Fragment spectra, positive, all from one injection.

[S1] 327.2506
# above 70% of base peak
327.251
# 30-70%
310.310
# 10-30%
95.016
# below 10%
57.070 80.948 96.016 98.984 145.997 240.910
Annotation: Composition C17H36NaO4+; not identified further. Another ion of the same compound would help confirm this. Retention 6.6 min.

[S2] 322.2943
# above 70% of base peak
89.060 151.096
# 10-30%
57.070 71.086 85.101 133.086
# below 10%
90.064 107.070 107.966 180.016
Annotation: [M+NH4]+ of C17H36O4; probably 2-[2-(2-undecoxyethoxy)ethoxy]ethanol, CCCCCCCCCCCOCCOCCOCCO or a near isomer. Likely class: Organooxygen compounds. (p = 0.72). Retention 6.6 min.
Chance of each structure for C17H36O4 [M+NH4]+: 2-[2-(2-undecoxyethoxy)ethoxy]ethanol, CCCCCCCCCCCOCCOCCOCCO, p=72%; other, p=28%
Peak assignments: 57.070 C4H9+; 71.086 C5H11+; 85.101 C6H13+; 107.070 C4H11O3+; 151.096 C6H15O4+ (C11H25N lost)

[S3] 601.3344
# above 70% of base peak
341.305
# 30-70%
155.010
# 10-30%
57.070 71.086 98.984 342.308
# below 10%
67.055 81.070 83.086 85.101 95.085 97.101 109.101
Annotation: Likely the lipid LPI 18:0 (C27H53O12P, [M+H]+). (p = 0.73). Retention 6.6 min.
Peak assignments: 57.070 C4H9+; 67.055 C5H7+; 71.086 C5H11+; 81.070 C6H9+; 83.086 C6H11+; 85.101 C6H13+; 95.085 C7H11+; 97.101 C7H13+; 98.984 H4O4P+; 109.101 C8H13+; 155.010 C3H8O5P+; 341.305 C21H41O3+

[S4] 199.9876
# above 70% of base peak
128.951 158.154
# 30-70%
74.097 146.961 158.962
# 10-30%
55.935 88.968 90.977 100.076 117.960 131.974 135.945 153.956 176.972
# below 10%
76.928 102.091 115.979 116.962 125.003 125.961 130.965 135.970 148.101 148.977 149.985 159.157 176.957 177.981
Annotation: Reads as inorganic or metal-containing ion. (p = 0.80). Retention 6.7 min.

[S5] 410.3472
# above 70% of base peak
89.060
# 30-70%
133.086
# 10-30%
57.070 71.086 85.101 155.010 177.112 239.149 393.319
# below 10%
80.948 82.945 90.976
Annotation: [M+NH4]+ of C21H44O6; a weak lead is 2-[2-[2-[2-(2-undecoxyethoxy)ethoxy]ethoxy]ethoxy]ethanol, CCCCCCCCCCCOCCOCCOCCOCCOCCO or something close to it. Likely class: Organooxygen compounds. (p = 0.57). Retention 6.7 min.
Chance of each structure for C21H44O6 [M+NH4]+: 2-[2-[2-[2-(2-undecoxyethoxy)ethoxy]ethoxy]ethoxy]ethanol, CCCCCCCCCCCOCCOCCOCCOCCOCCO, p=57%; CC(C)CCCCCCCCOCCOCCOCCOCCOCCO, p=6%; CCCCCCCC(C)CCOCCOCCOCCOCCOCCO, p=5%; CCC(C)CCCCCCCOCCOCCOCCOCCOCCO, p=5%; other, p=27%
Peak assignments: 57.070 C4H9+; 71.086 C5H11+; 85.101 C6H13+; 239.149 C10H23O6+ (C11H25N lost); 393.319 C21H45O6+ (NH3 lost)

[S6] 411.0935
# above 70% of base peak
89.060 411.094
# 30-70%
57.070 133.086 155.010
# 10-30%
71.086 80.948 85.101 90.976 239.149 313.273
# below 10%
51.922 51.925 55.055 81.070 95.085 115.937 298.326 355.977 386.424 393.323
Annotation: Fragments with one fitting formula: 133.086 C6H13O3+, 95.085 C7H11+, 89.060 C4H9O2+, 85.101 C6H13+, 81.070 C6H9+, 71.086 C5H11+, 57.070 C4H9+, 55.055 C4H7+. Retention 6.7 min.

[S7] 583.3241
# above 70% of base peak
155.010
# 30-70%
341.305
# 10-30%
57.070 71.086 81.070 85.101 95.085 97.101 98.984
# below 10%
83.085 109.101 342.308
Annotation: Likely the lipid LPI 18:0 (C27H53O12P, [M+H-H2O]+). (p = 0.81). Retention 6.7 min.
Peak assignments: 57.070 C4H9+; 71.086 C5H11+; 81.070 C6H9+; 83.085 C6H11+; 85.101 C6H13+; 95.085 C7H11+; 97.101 C7H13+; 98.984 H4O4P+; 109.101 C8H13+; 155.010 C3H8O5P+; 341.305 C21H41O3+

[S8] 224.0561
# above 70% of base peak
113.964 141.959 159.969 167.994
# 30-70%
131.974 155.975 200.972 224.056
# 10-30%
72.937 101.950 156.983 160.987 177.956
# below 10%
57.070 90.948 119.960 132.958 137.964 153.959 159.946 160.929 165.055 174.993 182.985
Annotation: Probably not a sample metabolite as such: iron adduct ion, FeC4H16N4O3+. (p = 0.90). Retention 6.7 min.

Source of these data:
Source given for the study: food metagenome
Mass spectrometer: maXis
Preparation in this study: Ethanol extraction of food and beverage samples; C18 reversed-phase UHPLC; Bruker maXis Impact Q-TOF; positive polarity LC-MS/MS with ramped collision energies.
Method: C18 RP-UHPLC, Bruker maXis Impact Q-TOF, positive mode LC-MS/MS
Extract: ethanol
Material: food and beverage
Title: Global Foodomics dataset 3500
MassIVE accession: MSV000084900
